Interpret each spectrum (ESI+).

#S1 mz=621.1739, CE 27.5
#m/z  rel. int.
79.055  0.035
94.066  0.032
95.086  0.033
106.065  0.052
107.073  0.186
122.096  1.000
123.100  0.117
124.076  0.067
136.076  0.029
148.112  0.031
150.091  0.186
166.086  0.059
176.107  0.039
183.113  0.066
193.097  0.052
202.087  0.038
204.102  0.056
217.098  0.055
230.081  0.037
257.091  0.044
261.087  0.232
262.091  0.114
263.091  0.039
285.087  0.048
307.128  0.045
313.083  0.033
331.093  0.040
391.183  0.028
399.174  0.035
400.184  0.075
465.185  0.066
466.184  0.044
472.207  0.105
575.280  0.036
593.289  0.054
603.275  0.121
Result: Fragments with one fitting formula: 150.091 C9H12NO+, 124.076 C7H10NO+, 122.096 C8H12N+, 106.065 C7H8N+. No confident formula. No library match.

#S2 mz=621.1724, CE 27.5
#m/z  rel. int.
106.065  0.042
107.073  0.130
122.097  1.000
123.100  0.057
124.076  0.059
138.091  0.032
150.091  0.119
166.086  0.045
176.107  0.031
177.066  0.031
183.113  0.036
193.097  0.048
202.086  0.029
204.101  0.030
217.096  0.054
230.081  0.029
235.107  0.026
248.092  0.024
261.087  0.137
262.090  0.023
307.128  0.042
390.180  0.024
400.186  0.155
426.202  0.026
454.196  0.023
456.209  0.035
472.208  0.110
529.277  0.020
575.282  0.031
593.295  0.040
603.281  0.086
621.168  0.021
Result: Fragments with one fitting formula: 150.091 C9H12NO+, 124.076 C7H10NO+, 122.097 C8H12N+. No confident formula. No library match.

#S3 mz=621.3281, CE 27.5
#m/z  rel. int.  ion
55.055  0.186  C4H7+
57.034  0.097  C3H5O+
67.055  0.307  C5H7+
69.034  0.132  C4H5O+
79.055  0.336  C6H7+
81.034  1.000  C5H5O+
81.071  0.324  C6H9+
83.050  0.157  C5H7O+
83.086  0.183  C6H11+
85.029  0.192  C4H5O2+
91.055  0.404  C7H7+
93.070  0.226  C7H9+
95.050  0.302  C6H7O+
95.086  0.123  C7H11+
97.029  0.143  C5H5O2+
105.070  0.281  C8H9+
107.050  0.127  C7H7O+
107.073  0.133
107.086  0.116  C8H11+
109.029  0.171  C6H5O2+
117.070  0.091  C9H9+
119.086  0.200  C9H11+
122.097  0.905
123.100  0.147
129.070  0.138  C10H9+
131.086  0.151  C10H11+
133.101  0.095  C10H13+
147.117  0.167  C11H15+
150.091  0.106
157.101  0.127  C12H13+
175.112  0.124  C12H15O+
193.122  0.359  C12H17O2+
211.133  0.348  C12H19O3+
267.159  0.116  C15H23O4+
301.143  0.101  C18H21O4+
621.328  0.363  C33H49O11+ (precursor)
Result: Ion formula probably C33H49O11+. Estimated probability 0.77.

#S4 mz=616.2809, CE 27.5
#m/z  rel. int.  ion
57.034  0.092  C3H5O+
61.029  0.128  C2H5O2+
67.055  0.132  C5H7+
69.034  0.057  C4H5O+
73.029  0.046  C3H5O2+
75.045  0.063  C3H7O2+
81.034  0.067  C5H5O+
81.070  0.075  C6H9+
85.029  0.214  C4H5O2+
91.039  0.166  C3H7O3+
93.055  0.289  C3H9O3+
95.050  0.031
95.086  0.051  C7H11+
97.029  0.085  C5H5O2+
99.044  0.028
109.029  0.070  C6H5O2+
109.101  0.424  C8H13+
119.086  0.020
123.044  0.033
127.039  0.130  C6H7O3+
137.096  1.000  C9H13O+
138.099  0.031
145.049  0.105  C6H9O4+
153.018  0.047  C7H5O4+
155.106  0.096  C9H15O2+
163.060  0.293  C6H11O5+
165.091  0.613  C10H13O2+
183.101  0.068  C10H15O3+
201.112  0.148  C10H17O4+
255.107  0.065
309.133  0.133  C16H21O6+
327.144  0.289  C16H23O7+
345.154  0.447  C16H25O8+
346.157  0.020
Result: Ion formula probably C25H46NO16+. Estimated probability 0.60.

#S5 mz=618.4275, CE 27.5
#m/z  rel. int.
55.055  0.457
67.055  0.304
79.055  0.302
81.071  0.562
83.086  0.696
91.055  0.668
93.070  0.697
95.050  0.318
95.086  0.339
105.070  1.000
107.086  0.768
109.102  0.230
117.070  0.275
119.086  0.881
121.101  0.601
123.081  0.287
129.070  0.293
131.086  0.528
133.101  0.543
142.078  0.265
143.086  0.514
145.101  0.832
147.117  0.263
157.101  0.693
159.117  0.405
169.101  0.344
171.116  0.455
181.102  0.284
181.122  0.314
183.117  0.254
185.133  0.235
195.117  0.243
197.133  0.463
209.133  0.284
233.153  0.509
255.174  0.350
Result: Fragments with one fitting formula: 169.101 C13H13+, 159.117 C12H15+, 157.101 C12H13+, 147.117 C11H15+, 145.101 C11H13+, 143.086 C11H11+, 133.101 C10H13+, 131.086 C10H11+, 129.070 C10H9+, 123.081 C8H11O+, 121.101 C9H13+, 119.086 C9H11+, 117.070 C9H9+, 109.102 C8H13+, 107.086 C8H11+, 105.070 C8H9+, 95.086 C7H11+, 95.050 C6H7O+, 93.070 C7H9+, 91.055 C7H7+, 83.086 C6H11+, 81.071 C6H9+, 79.055 C6H7+, 67.055 C5H7+. No confident formula. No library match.

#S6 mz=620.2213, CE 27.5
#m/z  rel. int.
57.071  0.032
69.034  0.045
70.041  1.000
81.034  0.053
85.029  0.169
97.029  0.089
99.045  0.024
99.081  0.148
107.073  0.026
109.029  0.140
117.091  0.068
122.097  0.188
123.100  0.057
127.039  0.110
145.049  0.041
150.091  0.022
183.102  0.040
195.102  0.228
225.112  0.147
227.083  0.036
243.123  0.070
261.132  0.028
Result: Fragments with one fitting formula: 127.039 C6H7O3+, 122.097 C8H12N+, 117.091 C6H13O2+, 109.029 C6H5O2+, 99.081 C6H11O+, 97.029 C5H5O2+, 85.029 C4H5O2+, 81.034 C5H5O+. No confident formula. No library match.

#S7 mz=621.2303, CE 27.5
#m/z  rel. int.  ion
189.053  0.006  C9H10NaO3+
357.130  0.006
395.110  0.036  C20H20NaO7+
410.133  0.110  C21H23NaO7+•
411.137  0.007
451.161  0.006  C22H27O10+
459.348  0.007
603.280  0.006
621.230  1.000  C32H38NaO11+ (precursor)
Result: Ion formula probably C32H38NaO11+. Estimated probability 0.68.
Ranked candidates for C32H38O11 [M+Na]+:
- COc1cc(C(OC)C(CO)Oc2c(OC)cc(C3OCC4C(c5ccc(O)c(OC)c5)OCC34)cc2OC)ccc1O 0.26
- not listed 0.74

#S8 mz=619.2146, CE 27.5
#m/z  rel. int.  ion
189.053  0.063  C9H10NaO3+
201.052  0.023
215.069  0.021
309.280  0.022
347.891  0.020
395.109  0.041  C20H20NaO7+
409.128  0.040  C23H21O7+
410.134  0.179  C21H23NaO7+•
411.141  0.068  C21H24NaO7+
573.174  0.052  C30H30NaO10+ (loss of C2H6O)
588.195  0.207  C31H33NaO10+•
589.204  1.000  C31H34NaO10+ (loss of CH2O)
590.207  0.068
619.214  0.963  C32H36NaO11+ (precursor)
Result: Ion formula probably C32H36NaO11+. Estimated probability 0.68.

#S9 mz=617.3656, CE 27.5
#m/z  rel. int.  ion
55.055  0.013  C4H7+
57.034  0.009  C3H5O+
67.055  0.028  C5H7+
69.071  0.011  C5H9+
71.050  0.007  C4H7O+
79.055  0.025  C6H7+
81.034  0.017  C5H5O+
81.071  0.031  C6H9+
83.050  0.009  C5H7O+
83.086  0.011  C6H11+
85.029  0.015  C4H5O2+
91.055  0.023  C7H7+
93.070  0.022  C7H9+
95.050  0.011  C6H7O+
95.086  0.018  C7H11+
105.070  0.025  C8H9+
107.086  0.012  C8H11+
109.102  0.009  C8H13+
111.081  0.007  C7H11O+
117.070  0.006  C9H9+
119.086  0.015  C9H11+
121.101  0.018  C9H13+
129.070  0.007  C10H9+
131.086  0.008  C10H11+
133.101  0.016  C10H13+
143.085  0.006  C11H11+
145.101  0.008  C11H13+
147.117  0.008  C11H15+
157.101  0.011  C12H13+
163.112  0.006  C11H15O+
221.154  0.013  C14H21O2+
251.126  0.019  C12H20NaO4+
307.151  0.020  C15H24NaO5+
333.203  0.078
389.229  0.049  C21H34NaO5+
617.365  1.000  C33H54NaO9+ (precursor)
Result: C33H54NaO9+; most likely C33H54O9 as [M+Na]+. No structure assigned. Estimated probability 0.93.

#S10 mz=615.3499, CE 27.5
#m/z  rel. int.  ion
55.055  0.020  C4H7+
67.055  0.047  C5H7+
69.071  0.034  C5H9+
79.055  0.036  C6H7+
81.034  0.024  C5H5O+
81.070  0.054  C6H9+
83.050  0.015  C5H7O+
83.086  0.019  C6H11+
85.029  0.018  C4H5O2+
91.055  0.049  C7H7+
93.070  0.053  C7H9+
95.050  0.021  C6H7O+
95.086  0.032  C7H11+
97.065  0.015  C6H9O+
105.070  0.048  C8H9+
107.086  0.035  C8H11+
109.065  0.021  C7H9O+
109.102  0.020  C8H13+
119.086  0.036  C9H11+
121.101  0.040  C9H13+
123.081  0.015  C8H11O+
131.086  0.025  C10H11+
133.101  0.033  C10H13+
145.101  0.024  C11H13+
157.101  0.021  C12H13+
159.117  0.018  C12H15+
167.107  0.022  C10H15O2+
221.154  0.019  C14H21O2+
251.124  0.028
307.151  0.028  C15H24NaO5+
313.176  0.029
331.188  0.060  C18H28NaO4+
369.204  0.018  C21H30NaO4+
387.214  0.047  C21H32NaO5+
597.338  0.125
615.349  1.000  C33H52NaO9+ (precursor)
Result: C33H52NaO9+; most likely C33H52O9 as [M+Na]+. No structure assigned. Estimated probability 0.76.

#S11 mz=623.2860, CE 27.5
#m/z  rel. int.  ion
321.704  0.009
391.189  0.010
403.194  0.018
405.208  0.013
406.215  0.011
417.165  0.011  C33H21+
417.212  0.012
419.224  0.029
430.174  0.015  C34H22+•
430.224  0.010  C24H32NO6+
431.186  0.023
432.191  0.013  C25H26N3O4+
433.201  0.060  C27H29O5+
443.183  0.016  C26H25N3O4+•
444.187  0.009
445.195  0.040
446.209  0.015  C26H28N3O4+
447.218  0.043
448.224  0.021
458.209  0.056  C27H28N3O4+
459.216  0.041  C29H31O5+
460.226  0.041
463.212  0.024
475.217  0.022  C35H27N2+
477.227  0.022
517.223  0.016  C32H29N4O3+
518.230  0.054  C29H32N3O6+
521.216  0.014
533.255  0.093  C33H33N4O3+ (loss of C3H6O3)
535.269  0.021
545.256  0.027  C34H33N4O3+ (loss of C2H6O3)
546.262  0.019  C31H36N3O6+ (loss of C5H3N)
563.266  0.068  C34H35N4O4+ (loss of C2H4O2)
605.275  0.121  C36H37N4O5+ (loss of H2O)
606.282  0.016
623.285  1.000  C36H39N4O6+ (precursor)
Result: Ion formula probably C36H39N4O6+. Estimated probability 0.63.

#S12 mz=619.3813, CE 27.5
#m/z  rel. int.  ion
55.055  0.021  C4H7+
57.034  0.010  C3H5O+
67.055  0.031  C5H7+
69.071  0.010  C5H9+
79.055  0.028  C6H7+
81.034  0.014  C5H5O+
81.071  0.028  C6H9+
83.050  0.011  C5H7O+
83.086  0.024  C6H11+
85.029  0.018  C4H5O2+
91.055  0.037  C7H7+
93.071  0.031  C7H9+
95.050  0.022  C6H7O+
95.086  0.020  C7H11+
97.065  0.009  C6H9O+
105.070  0.034  C8H9+
107.086  0.017  C8H11+
109.065  0.012  C7H9O+
109.102  0.011  C8H13+
119.085  0.023  C9H11+
121.101  0.020  C9H13+
131.086  0.014  C10H11+
133.101  0.020  C10H13+
142.077  0.009  C11H10+•
143.086  0.010  C11H11+
145.101  0.020  C11H13+
147.117  0.012  C11H15+
157.101  0.014  C12H13+
169.102  0.009  C13H13+
171.117  0.012  C13H15+
233.153  0.010  C15H21O2+
251.125  0.010  C12H20NaO4+
307.151  0.010
335.219  0.081  C18H32NaO4+
391.243  0.032
619.381  1.000  C33H56NaO9+ (precursor)
Result: C33H56NaO9+; most likely C33H56O9 as [M+Na]+. No structure assigned. Estimated probability 0.76.

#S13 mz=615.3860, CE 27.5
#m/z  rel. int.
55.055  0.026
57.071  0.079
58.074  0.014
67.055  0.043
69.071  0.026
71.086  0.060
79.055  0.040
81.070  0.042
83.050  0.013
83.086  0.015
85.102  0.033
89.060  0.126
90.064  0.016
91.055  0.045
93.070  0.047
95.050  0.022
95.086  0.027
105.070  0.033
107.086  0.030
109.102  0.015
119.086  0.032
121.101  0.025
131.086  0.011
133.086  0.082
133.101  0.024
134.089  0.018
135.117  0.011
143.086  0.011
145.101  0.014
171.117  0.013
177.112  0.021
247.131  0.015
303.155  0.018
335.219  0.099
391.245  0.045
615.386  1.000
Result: Fragments with one fitting formula: 171.117 C13H15+, 145.101 C11H13+, 143.086 C11H11+, 135.117 C10H15+, 133.101 C10H13+, 133.086 C6H13O3+, 131.086 C10H11+, 121.101 C9H13+, 119.086 C9H11+, 109.102 C8H13+, 107.086 C8H11+, 105.070 C8H9+, 95.086 C7H11+, 95.050 C6H7O+, 93.070 C7H9+, 91.055 C7H7+, 89.060 C4H9O2+, 85.102 C6H13+, 83.086 C6H11+, 83.050 C5H7O+, 81.070 C6H9+, 79.055 C6H7+, 71.086 C5H11+. Candidate ion formulas, none certain: C34H56NaO8+ (score 0.10, explains 81%). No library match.

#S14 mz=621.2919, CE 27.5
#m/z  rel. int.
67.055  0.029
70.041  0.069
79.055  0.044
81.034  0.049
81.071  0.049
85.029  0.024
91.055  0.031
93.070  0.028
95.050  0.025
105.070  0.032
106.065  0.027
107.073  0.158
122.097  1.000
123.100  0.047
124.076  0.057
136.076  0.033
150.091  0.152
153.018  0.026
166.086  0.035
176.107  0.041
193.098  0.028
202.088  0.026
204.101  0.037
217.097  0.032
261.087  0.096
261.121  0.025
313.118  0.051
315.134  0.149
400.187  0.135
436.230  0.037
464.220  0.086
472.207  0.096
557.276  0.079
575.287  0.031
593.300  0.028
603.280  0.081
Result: Fragments with one fitting formula: 150.091 C9H12NO+, 124.076 C7H10NO+, 122.097 C8H12N+. Candidate ion formulas, none certain: C33H41N4O8+ (score 0.28, explains 93%). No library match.

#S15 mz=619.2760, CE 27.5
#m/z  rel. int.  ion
94.066  0.021
106.065  0.035
107.073  0.159  C7H9N+•
122.060  0.033
122.097  1.000  C8H12N+
136.076  0.053  C8H10NO+
150.091  0.146  C9H12NO+
153.018  0.261  C7H5O4+
164.071  0.077  C9H10NO2+
176.107  0.029
177.066  0.025
181.097  0.054  C9H13N2O2+
191.081  0.046  C10H11N2O2+
202.089  0.035
204.102  0.035
217.097  0.024
230.081  0.027
248.092  0.029
259.144  0.048  C15H19N2O2+
261.087  0.205  C13H13N2O4+
272.092  0.024
287.102  0.028
307.128  0.034
382.212  0.034
398.171  0.070  C21H24N3O5+
426.201  0.022
428.218  0.021
436.187  0.022
454.197  0.023
456.210  0.046
464.181  0.059  C25H26N3O6+
470.192  0.072  C24H28N3O7+
573.269  0.026
591.282  0.029
601.265  0.066  C33H37N4O7+ (loss of H2O)
619.276  0.040  C33H39N4O8+ (precursor)
Result: C33H39N4O8+; most likely C33H38N4O8 as [M+H]+. No structure assigned. Estimated probability 0.75.

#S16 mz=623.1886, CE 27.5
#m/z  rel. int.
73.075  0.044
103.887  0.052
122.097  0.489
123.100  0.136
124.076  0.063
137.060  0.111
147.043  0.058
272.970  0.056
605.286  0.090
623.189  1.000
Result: Fragments with one fitting formula: 137.060 C8H9O2+, 124.076 C7H10NO+, 122.097 C8H12N+. No confident formula. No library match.

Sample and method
Study organism: Stachyurus yunnanensis
Acquired on: Q Exactive
Project: Reference metabolome of Stachyurus yunnanensis, several tissues, redundant spectra removed
